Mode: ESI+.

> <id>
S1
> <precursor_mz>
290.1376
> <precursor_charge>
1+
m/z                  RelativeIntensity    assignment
61.9262              218
69.9529              215
70.0655              522                  C4H8N+
74.0605              664                  C3H8NO+
84.0446              405                  C4H6NO+
84.0811              385                  C5H10N+
86.0970              591                  C5H12N+
126.0549             465                  C6H8NO2+
131.0818             627
132.1015             498                  C6H14NO2+
159.0762             600
165.0546             398                  C9H9O3+
189.1239             370
275.1149             2964                 C15H17NO4+•
290.1379             9999                 C16H20NO4+ (precursor)
Result: Ion formula probably C16H20NO4+. A better scan would help confirm this. Estimated probability 0.82. Retention time: 51 s.

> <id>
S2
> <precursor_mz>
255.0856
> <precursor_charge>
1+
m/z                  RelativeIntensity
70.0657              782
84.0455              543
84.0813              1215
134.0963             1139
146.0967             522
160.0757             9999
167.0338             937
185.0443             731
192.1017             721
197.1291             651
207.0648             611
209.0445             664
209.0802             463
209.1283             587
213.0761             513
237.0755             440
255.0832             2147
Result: Low-mass fragments fit 134.0963 C9H12N+, 84.0813 C5H10N+, 70.0657 C4H8N+. No formula scored well. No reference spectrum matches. Retention time: 52 s.

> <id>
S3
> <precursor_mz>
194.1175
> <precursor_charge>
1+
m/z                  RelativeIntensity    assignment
58.0659              1433                 C3H8N+
80.0500              229                  C5H6N+
107.0494             208                  C7H7O+
135.0441             3957                 C8H7O2+
148.0751             252                  C9H10NO+
170.9140             387
176.0706             181
188.9247             1069
194.1175             9999                 C11H16NO2+ (precursor)
Result: Ion C11H16NO2+, likely [M]+ of C11H16NO2; structure open. Class: Benzene and substituted derivatives. Estimated probability 0.84. Retention time: 53 s.
Chance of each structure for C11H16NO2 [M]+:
- (4-carboxyphenyl)methyl-trimethylazanium, C[N+](C)(C)Cc1ccc(C(=O)O)cc1, p=62%
- (3-carboxyphenyl)methyl-trimethylazanium, C[N+](C)(C)Cc1cccc(C(=O)O)c1, p=3%
- none of these, p=35%

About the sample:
Species: Homo sapiens
Mass spectrometer: Q Exactive
This injection: method: C18 reverse phase, ESI positive, Q Exactive; time: visit T2; material: feces; extract: methanol-water (1:1); treatment: anti-inflammatory diet; clinical group: rheumatoid arthritis
Title: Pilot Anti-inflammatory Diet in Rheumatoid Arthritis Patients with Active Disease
